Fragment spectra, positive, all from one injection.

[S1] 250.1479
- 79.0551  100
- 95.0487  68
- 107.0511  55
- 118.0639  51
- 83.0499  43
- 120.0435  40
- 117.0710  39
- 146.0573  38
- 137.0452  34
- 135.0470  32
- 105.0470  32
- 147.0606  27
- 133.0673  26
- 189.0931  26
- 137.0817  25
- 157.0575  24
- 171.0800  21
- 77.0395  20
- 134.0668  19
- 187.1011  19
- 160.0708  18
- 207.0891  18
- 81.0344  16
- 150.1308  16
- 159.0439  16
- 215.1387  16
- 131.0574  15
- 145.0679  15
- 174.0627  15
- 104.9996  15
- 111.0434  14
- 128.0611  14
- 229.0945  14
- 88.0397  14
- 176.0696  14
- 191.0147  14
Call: Low-mass fragments fit 88.0397 C3H6NO2+. Candidate ion formulas, none certain: C11H24NO3S+, score 0.17. Retention 2.6 min.

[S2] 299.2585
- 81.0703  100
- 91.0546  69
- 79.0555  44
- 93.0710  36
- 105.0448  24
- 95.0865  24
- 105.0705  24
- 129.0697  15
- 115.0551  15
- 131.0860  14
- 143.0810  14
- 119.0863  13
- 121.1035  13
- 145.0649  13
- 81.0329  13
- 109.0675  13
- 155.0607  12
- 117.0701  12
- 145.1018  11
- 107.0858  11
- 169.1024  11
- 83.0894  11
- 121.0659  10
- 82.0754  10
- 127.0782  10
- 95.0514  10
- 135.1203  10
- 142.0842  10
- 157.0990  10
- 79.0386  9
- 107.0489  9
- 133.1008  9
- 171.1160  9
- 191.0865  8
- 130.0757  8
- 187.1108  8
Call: Tentative composition C18H35O3+. Retention 3.4 min.
Assigned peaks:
145.1018: C11H13+
133.1008: C10H13+
131.0860: C10H11+
121.0659: C8H9O+
119.0863: C9H11+
117.0701: C9H9+
107.0858: C8H11+
107.0489: C7H7O+
105.0705: C8H9+
95.0865: C7H11+
93.0710: C7H9+
91.0546: C7H7+
81.0703: C6H9+
81.0329: C5H5O+
79.0555: C6H7+
79.0386: C2H7O3+

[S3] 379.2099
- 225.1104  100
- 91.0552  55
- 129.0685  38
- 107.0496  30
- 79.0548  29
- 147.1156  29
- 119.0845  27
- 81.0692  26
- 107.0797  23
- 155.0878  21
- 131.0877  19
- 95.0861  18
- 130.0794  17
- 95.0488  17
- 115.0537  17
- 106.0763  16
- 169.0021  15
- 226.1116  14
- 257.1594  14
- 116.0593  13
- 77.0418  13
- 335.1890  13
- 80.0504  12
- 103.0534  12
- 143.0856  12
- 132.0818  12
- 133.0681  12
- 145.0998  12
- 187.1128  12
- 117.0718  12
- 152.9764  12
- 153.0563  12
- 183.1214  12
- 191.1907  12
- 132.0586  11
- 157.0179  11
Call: Low-mass fragments fit 95.0861 C7H11+, 80.0504 C5H6N+, 79.0548 C6H7+. Retention 3.6 min.

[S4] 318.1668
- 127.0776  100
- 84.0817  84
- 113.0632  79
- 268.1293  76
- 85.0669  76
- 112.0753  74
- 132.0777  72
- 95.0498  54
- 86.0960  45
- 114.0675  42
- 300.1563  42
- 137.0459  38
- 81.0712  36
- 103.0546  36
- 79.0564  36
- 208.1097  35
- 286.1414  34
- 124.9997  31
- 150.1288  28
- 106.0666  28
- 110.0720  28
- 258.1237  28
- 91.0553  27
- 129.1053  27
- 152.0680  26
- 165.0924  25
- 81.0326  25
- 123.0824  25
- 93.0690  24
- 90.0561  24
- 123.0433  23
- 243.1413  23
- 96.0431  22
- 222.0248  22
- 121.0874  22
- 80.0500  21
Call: Tentative composition C13H24N3O6+. This spectrum alone may not be enough to confirm it. Retention 2.4 min.
Structure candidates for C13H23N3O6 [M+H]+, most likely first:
8% Leu-Asp-Ala, CC(C)CC(N)C(=O)NC(CC(=O)O)C(=O)NC(C)C(=O)O
5% Ile-Asp-Ala, CCC(C)C(N)C(=O)NC(CC(=O)O)C(=O)NC(C)C(=O)O
87% other
Assigned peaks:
300.1563: C13H22N3O5+ loss of H2O
286.1414: C12H20N3O5+ loss of CH4O
268.1293: C12H18N3O4+ loss of CH6O2
165.0924: C10H13O2+
150.1288: C10H16N+
137.0459: C4H9O5+
132.0777: C4H10N3O2+
124.9997: C4HN2O3+
123.0433: C7H7O2+
121.0874: C5H13O3+
112.0753: C6H10NO+
110.0720: C5H8N3+
106.0666: C7H8N+
103.0546: C8H7+
96.0431: C5H6NO+
95.0498: C6H7O+
93.0690: C7H9+
91.0553: C7H7+
90.0561: C3H8NO2+
86.0960: C5H12N+
84.0817: C5H10N+
81.0712: C6H9+
81.0326: C5H5O+
80.0500: C5H6N+

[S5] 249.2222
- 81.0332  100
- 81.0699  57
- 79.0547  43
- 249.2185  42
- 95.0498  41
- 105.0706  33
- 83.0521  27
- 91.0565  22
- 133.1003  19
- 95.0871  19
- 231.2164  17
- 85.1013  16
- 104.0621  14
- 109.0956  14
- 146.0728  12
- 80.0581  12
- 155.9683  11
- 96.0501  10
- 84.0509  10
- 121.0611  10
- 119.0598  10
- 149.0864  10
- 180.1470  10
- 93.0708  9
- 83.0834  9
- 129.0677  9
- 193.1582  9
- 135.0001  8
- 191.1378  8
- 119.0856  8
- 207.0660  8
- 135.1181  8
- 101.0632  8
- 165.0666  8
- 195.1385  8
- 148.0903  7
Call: Tentative composition C17H29O+. Retention 3.7 min.
Structure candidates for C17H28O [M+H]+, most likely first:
7% heptadeca-1,9,11,14-tetraen-8-ol, C=CCCCCCC(O)C=CC=CCC=CCC
6% heptadeca-3,7,9,16-tetraen-6-ol, C=CCCCCCC=CC=CC(O)CC=CCC
3% Avocadenofuran, C=CCCCCCCCCCCCc1ccco1
84% other
Assigned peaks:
193.1582: C13H21O+ loss of C4H8
135.1181: C10H15+
133.1003: C10H13+
119.0856: C9H11+
105.0706: C8H9+
95.0871: C7H11+
95.0498: C6H7O+
93.0708: C7H9+
85.1013: C6H13+
81.0699: C6H9+
81.0332: C5H5O+
79.0547: C6H7+

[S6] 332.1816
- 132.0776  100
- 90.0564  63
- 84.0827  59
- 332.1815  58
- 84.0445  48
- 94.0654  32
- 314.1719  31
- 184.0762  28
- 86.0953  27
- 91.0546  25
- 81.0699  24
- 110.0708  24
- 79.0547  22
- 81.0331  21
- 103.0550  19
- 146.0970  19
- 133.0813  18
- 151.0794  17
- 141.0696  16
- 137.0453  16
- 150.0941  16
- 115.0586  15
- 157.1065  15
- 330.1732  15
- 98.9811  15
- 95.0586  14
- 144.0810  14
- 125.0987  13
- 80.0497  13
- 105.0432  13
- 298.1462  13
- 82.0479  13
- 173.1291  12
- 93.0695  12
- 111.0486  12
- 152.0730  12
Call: Losses from the precursor: H2O to 314.1719. Low-mass fragments fit 146.0970 C10H12N+, 103.0550 C8H7+, 94.0654 C6H8N+, 91.0546 C7H7+, 90.0564 C3H8NO2+, 86.0953 C5H12N+, 80.0497 C5H6N+, 79.0547 C6H7+. Possible markers: 91.0546 (benzyl or tropylium). Retention 2.4 min.

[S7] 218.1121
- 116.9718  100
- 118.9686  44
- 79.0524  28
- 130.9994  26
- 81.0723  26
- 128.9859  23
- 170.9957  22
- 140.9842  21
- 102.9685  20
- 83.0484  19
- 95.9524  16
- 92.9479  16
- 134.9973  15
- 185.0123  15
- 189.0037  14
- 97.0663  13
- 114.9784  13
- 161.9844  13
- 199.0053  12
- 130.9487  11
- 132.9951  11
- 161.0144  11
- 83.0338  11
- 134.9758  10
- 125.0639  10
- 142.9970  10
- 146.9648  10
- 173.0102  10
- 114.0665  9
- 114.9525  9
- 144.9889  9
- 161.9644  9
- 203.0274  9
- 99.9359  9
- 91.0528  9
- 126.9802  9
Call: No confident match or formula. Retention 3.8 min.

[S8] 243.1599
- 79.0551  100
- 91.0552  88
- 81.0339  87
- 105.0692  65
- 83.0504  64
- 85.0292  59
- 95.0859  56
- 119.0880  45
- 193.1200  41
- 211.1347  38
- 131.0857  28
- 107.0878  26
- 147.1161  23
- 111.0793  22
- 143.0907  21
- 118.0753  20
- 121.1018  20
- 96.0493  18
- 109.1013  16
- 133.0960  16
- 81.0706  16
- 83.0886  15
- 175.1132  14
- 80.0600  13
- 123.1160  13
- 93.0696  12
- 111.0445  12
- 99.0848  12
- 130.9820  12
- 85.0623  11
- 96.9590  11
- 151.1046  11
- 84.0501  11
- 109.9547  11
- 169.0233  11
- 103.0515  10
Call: Tentative composition C13H23O4+. Retention 3.3 min.
Assigned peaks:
211.1347: C12H19O3+ loss of CH4O
175.1132: C12H15O+ loss of CH8O3
147.1161: C11H15+ loss of C2H8O4
131.0857: C10H11+
123.1160: C9H15+
121.1018: C9H13+
111.0793: C7H11O+
111.0445: C6H7O2+
109.1013: C8H13+
105.0692: C8H9+
95.0859: C7H11+
93.0696: C7H9+
91.0552: C7H7+
85.0292: C4H5O2+
83.0504: C5H7O+
81.0706: C6H9+
81.0339: C5H5O+
79.0551: C6H7+

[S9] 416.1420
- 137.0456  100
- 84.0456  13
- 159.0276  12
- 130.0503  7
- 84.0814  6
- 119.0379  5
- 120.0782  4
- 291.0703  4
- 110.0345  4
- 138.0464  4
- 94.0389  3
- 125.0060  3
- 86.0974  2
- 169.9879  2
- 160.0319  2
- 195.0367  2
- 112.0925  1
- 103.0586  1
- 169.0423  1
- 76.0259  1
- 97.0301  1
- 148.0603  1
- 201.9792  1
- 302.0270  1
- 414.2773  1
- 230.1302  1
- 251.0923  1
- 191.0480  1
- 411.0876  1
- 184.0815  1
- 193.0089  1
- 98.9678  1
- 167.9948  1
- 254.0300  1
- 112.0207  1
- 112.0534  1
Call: Low-mass fragments fit 84.0814 C5H10N+, 84.0456 C4H6NO+. Retention 0.8 min.

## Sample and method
Species: Mus musculus
MS platform: maXis
Preparation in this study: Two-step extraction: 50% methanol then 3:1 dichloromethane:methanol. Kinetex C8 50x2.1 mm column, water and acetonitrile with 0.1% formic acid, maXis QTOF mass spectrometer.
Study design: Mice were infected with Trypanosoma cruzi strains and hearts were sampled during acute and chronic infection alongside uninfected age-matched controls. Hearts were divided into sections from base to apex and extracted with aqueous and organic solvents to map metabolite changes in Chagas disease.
Material: heart tissue
Health: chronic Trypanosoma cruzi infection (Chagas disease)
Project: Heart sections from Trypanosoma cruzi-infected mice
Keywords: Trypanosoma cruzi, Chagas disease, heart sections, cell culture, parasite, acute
